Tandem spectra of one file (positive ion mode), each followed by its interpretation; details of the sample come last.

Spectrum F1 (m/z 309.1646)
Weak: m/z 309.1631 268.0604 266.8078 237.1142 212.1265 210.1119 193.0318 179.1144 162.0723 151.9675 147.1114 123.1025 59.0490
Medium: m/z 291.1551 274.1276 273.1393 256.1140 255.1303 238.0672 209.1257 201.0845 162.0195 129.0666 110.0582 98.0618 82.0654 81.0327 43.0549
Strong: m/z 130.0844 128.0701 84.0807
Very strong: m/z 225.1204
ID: [M+H]+ of C12H24N2O7, probably fructosyl-lysine, NC(CCCCNCC(=O)C(O)C(O)C(O)CO)C(=O)O. Confidence 0.77. It comes off at 47.3 min.
Peak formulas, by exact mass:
- 43.0549 C3H7+
- 59.0490 C3H7O+
- 81.0327 C5H5O+
- 82.0654 C5H8N+
- 84.0807 C5H10N+
- 128.0701 C6H10NO2+
- 129.0666 C5H9N2O2+
- 210.1119 C11H16NO3+ loss of CH9NO4
- 274.1276 C12H20NO6+ loss of H2O + NH3
- 291.1551 C12H23N2O6+ loss of H2O
- 309.1631 C12H25N2O7+ (precursor)
Possible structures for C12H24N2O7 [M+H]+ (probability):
- fructosyl-lysine, NC(CCCCNCC(=O)C(O)C(O)C(O)CO)C(=O)O: 0.77
- none of these: 0.23

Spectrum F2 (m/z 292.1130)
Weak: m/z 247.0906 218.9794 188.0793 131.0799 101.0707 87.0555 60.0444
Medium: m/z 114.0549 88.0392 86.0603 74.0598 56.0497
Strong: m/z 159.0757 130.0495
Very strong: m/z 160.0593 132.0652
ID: [M+H]+ of C10H17N3O7; a weak lead is NC(=O)CN(CCN(CC(=O)O)CC(=O)O)CC(=O)O or something close to it. Class: Carboxylic acids and derivatives. Confidence 0.51. It comes off at 47.6 min.
Peak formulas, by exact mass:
- 56.0497 C3H6N+
- 60.0444 C2H6NO+
- 74.0598 C3H8NO+
- 86.0603 C4H8NO+
- 87.0555 C3H7N2O+
- 88.0392 C3H6NO2+
- 101.0707 C4H9N2O+
- 114.0549 C5H8NO2+
- 130.0495 C5H8NO3+
- 132.0652 C5H10NO3+
- 159.0757 C6H11N2O3+
- 160.0593 C6H10NO4+
- 247.0906 C9H15N2O6+ loss of CH3NO
Possible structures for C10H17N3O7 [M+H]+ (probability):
- NC(=O)CN(CCN(CC(=O)O)CC(=O)O)CC(=O)O: 0.39
- none of these: 0.61

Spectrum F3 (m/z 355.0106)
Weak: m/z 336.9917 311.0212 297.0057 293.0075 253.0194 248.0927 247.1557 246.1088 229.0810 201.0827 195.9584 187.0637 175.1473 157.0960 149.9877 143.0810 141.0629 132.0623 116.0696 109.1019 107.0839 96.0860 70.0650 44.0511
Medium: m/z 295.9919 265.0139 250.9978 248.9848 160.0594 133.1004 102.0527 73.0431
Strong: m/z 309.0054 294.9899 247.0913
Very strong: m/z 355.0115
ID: Losses from the precursor: CH2O2 to 309.0054, C2H4O2 to 294.9899. Small ions: 143.0810 C6H11N2O2+, 133.1004 C10H13+, 116.0696 C5H10NO2+, 109.1019 C8H13+, 70.0650 C4H8N+. It comes off at 47.3 min.

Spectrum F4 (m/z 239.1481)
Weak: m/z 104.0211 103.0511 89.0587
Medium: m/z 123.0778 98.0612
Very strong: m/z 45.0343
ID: Best ion formula, uncertain: C10H23O6+. Confidence 0.67. It comes off at 48.1 min.
Peak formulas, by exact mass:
- 45.0343 C2H5O+
- 89.0587 C4H9O2+
Possible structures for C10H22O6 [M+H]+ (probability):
- pentaethylene glycol, OCCOCCOCCOCCOCCO: 0.11
- none of these: 0.89

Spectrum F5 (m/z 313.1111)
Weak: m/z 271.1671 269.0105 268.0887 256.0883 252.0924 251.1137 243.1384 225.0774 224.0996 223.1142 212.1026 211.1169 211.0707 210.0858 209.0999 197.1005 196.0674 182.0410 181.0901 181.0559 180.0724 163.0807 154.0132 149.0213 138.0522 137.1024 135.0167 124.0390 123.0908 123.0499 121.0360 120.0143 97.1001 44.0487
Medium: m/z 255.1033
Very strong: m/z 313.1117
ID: Best ion formula, uncertain: C10H18N4NaO6+. Confidence 0.66. It comes off at 48.0 min.
Peak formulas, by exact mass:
- 44.0487 C2H6N+
- 97.1001 C7H13+
- 123.0908 C7H11N2+
- 124.0390 C6H6NO2+
- 135.0167 C4H4N2NaO2+
- 138.0522 C5H9NNaO2+
- 149.0213 C6H6NaO3+
- 154.0132 C6H4NO4+
- 209.0999 C7H14N4NaO2+
- 211.0707 C9H11N2O4+
- 211.1169 C7H16N4NaO2+
- 212.1026 C9H14N3O3+
- 224.0996 C8H15N3NaO3+ loss of C2H3NO3
- 268.0887 C9H15N3NaO5+ loss of CH3NO
- 313.1117 C10H18N4NaO6+ (precursor)
Possible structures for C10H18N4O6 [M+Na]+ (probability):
- Argininosuccinic acid, N=C(NCCCC(N)C(=O)O)NC(CC(=O)O)C(=O)O: 0.30
- NC(=O)CN(CCN(CC(N)=O)CC(=O)O)CC(=O)O: 0.06
- none of these: 0.64

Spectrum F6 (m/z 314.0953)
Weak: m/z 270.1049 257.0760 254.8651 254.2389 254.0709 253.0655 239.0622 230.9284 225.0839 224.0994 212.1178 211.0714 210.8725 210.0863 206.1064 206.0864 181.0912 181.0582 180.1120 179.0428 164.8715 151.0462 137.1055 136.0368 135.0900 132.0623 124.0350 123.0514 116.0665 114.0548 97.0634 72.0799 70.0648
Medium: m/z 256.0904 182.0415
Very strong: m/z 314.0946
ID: Likely formula C10H17N3O7 ([M+Na]+, ion C10H17N3NaO7+). Confidence 0.77. It comes off at 47.5 min.
Peak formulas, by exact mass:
- 70.0648 C4H8N+
- 72.0799 C4H10N+
- 114.0548 C5H8NO2+
- 135.0900 C6H12N2Na+
- 136.0368 C5H7NNaO2+
- 137.1055 C6H14N2Na+
- 179.0428 C6H8N2NaO3+
- 181.0582 C6H10N2NaO3+
- 210.0863 C9H12N3O3+
- 211.0714 C9H11N2O4+
- 224.0994 C8H15N3NaO3+ loss of C2H2O4
- 225.0839 C8H14N2NaO4+ loss of C2H3NO3
- 239.0622 C8H12N2NaO5+ loss of C2H5NO2
- 256.0904 C8H15N3NaO5+ loss of C2H2O2
- 257.0760 C10H13N2O6+ loss of H4NNaO
- 270.1049 C9H17N3NaO5+ loss of CO2
- 314.0946 C10H17N3NaO7+ (precursor)
Possible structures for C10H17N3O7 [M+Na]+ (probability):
- NC(=O)CN(CCN(CC(=O)O)CC(=O)O)CC(=O)O: 0.53
- O=C(O)CNC(=O)CNCCN(CC(=O)O)CC(=O)O (in silico): 0.04
- none of these: 0.43

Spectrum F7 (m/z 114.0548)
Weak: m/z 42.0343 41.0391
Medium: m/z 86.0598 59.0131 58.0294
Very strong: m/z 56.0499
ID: Likely formula C5H7NO2 ([M+H]+, ion C5H8NO2+). Confidence 0.87. It comes off at 47.1 min.
Peak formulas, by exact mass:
- 41.0391 C3H5+ loss of C2H3NO2
- 56.0499 C3H6N+ loss of C2H2O2
- 58.0294 C2H4NO+ loss of C3H4O
- 59.0131 C2H3O2+ loss of C3H5N
- 86.0598 C4H8NO+ loss of CO
Possible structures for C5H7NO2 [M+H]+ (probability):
- N-Methylsuccinimide, CN1C(=O)CCC1=O: 0.18
- 2-ethylidene-1,3-oxazolidin-4-one, CC=C1NC(=O)CO1: 0.03
- none of these: 0.79

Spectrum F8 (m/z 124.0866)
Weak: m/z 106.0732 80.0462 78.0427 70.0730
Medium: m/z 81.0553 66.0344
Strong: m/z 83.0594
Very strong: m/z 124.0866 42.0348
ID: Small ions: 83.0594 C4H7N2+, 66.0344 C4H4N+. It comes off at 47.1 min.

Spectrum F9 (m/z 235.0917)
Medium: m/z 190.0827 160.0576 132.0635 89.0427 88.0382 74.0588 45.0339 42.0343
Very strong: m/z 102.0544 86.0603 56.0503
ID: [M+H]+ of C8H14N2O6; a weak lead is Ethylenediaminetriacetic acid, O=C(O)CNCCN(CC(=O)O)CC(=O)O or something close to it. Confidence 0.51. It comes off at 47.0 min.
Peak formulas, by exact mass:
- 42.0343 C2H4N+
- 45.0339 C2H5O+
- 56.0503 C3H6N+
- 86.0603 C4H8NO+
- 88.0382 C3H6NO2+
- 102.0544 C4H8NO2+
Possible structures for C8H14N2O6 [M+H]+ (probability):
- Ethylenediaminetriacetic acid, O=C(O)CNCCN(CC(=O)O)CC(=O)O: 0.38
- none of these: 0.62

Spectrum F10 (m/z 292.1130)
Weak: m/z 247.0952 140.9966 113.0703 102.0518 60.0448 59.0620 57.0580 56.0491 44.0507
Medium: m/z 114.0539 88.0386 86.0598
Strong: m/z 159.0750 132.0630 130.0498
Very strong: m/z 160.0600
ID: [M+H]+ of C10H17N3O7; a weak lead is NC(=O)CN(CCN(CC(=O)O)CC(=O)O)CC(=O)O or something close to it. Confidence 0.51. It comes off at 47.0 min.
Peak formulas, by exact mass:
- 56.0491 C3H6N+
- 86.0598 C4H8NO+
- 88.0386 C3H6NO2+
- 113.0703 C5H9N2O+
- 114.0539 C5H8NO2+
- 130.0498 C5H8NO3+
- 160.0600 C6H10NO4+
Possible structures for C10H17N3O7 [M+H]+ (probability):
- NC(=O)CN(CCN(CC(=O)O)CC(=O)O)CC(=O)O: 0.39
- none of these: 0.61

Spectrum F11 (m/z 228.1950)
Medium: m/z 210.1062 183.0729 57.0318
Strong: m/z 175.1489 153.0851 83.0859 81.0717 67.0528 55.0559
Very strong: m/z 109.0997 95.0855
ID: Best ion formula, uncertain: C13H26NO2+. This spectrum alone may not be enough to confirm it. It comes off at 47.8 min.

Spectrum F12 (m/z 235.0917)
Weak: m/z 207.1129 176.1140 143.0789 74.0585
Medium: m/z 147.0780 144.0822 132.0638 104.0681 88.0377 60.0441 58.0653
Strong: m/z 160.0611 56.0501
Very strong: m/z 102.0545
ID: [M+H]+ of C8H14N2O6; a weak lead is Ethylenediaminetriacetic acid, O=C(O)CNCCN(CC(=O)O)CC(=O)O or something close to it. Class: Carboxylic acids and derivatives. Confidence 0.50. It comes off at 47.6 min.
Peak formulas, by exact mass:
- 56.0501 C3H6N+
- 58.0653 C3H8N+
- 60.0441 C2H6NO+
- 102.0545 C4H8NO2+
- 160.0611 C6H10NO4+ loss of C2H5NO2
Possible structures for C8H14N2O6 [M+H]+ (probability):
- Ethylenediaminetriacetic acid, O=C(O)CNCCN(CC(=O)O)CC(=O)O: 0.39
- none of these: 0.61

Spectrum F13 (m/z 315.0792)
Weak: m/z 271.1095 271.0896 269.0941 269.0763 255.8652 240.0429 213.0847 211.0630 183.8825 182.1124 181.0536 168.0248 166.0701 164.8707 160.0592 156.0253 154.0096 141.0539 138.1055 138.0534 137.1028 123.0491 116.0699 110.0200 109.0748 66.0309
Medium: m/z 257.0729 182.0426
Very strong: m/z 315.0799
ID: [M+Na]+ of C10H16N2O8; best candidate, uncertain: EDTA, O=C(O)CN(CCN(CC(=O)O)CC(=O)O)CC(=O)O. Confidence 0.56. It comes off at 48.0 min.
Peak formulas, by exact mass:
- 66.0309 C2H5NNa+
- 116.0699 C5H10NO2+
- 141.0539 C7H9O3+
- 160.0592 C6H10NO4+
- 166.0701 C5H12NO5+
- 182.0426 C6H9NNaO4+
- 213.0847 C7H14N2NaO4+
- 257.0729 C8H14N2NaO6+ loss of C2H2O2
- 271.0896 C9H16N2NaO6+ loss of CO2
- 315.0799 C10H16N2NaO8+ (precursor)
Possible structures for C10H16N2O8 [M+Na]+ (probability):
- EDTA, O=C(O)CN(CCN(CC(=O)O)CC(=O)O)CC(=O)O: 0.56
- none of these: 0.44

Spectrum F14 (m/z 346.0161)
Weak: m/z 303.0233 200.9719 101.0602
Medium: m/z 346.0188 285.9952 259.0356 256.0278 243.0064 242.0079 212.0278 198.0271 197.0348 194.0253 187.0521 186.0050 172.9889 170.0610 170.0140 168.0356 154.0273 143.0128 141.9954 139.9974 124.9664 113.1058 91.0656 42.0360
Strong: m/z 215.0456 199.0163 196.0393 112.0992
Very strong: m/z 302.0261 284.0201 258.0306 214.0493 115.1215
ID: Reads as metal adduct ion. Confidence 0.54. It comes off at 47.8 min.

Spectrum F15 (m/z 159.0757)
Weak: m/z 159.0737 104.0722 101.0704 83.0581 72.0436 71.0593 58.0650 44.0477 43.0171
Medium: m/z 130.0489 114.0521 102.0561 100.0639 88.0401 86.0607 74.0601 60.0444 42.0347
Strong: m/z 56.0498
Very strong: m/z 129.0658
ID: Likely formula C6H10N2O3 ([M+H]+, ion C6H11N2O3+). Confidence 0.84. It comes off at 47.2 min.
Peak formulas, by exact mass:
- 42.0347 C2H4N+
- 43.0171 C2H3O+
- 56.0498 C3H6N+
- 58.0650 C3H8N+
- 60.0444 C2H6NO+ loss of C4H5NO2
- 71.0593 C3H7N2+ loss of C3H4O3
- 72.0436 C3H6NO+ loss of C3H5NO2
- 74.0601 C3H8NO+ loss of C3H3NO2
- 86.0607 C4H8NO+ loss of C2H3NO2
- 88.0401 C3H6NO2+ loss of C3H5NO
- 101.0704 C4H9N2O+ loss of C2H2O2
- 129.0658 C5H9N2O2+ loss of CH2O
- 130.0489 C5H8NO3+ loss of CH3N

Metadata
Organism or sample type: Homo sapiens
Instrument: 6545 Q-TOF LC/MS
Project: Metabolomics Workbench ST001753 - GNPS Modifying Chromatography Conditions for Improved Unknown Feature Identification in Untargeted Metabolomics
Tags: GNPS
Accession: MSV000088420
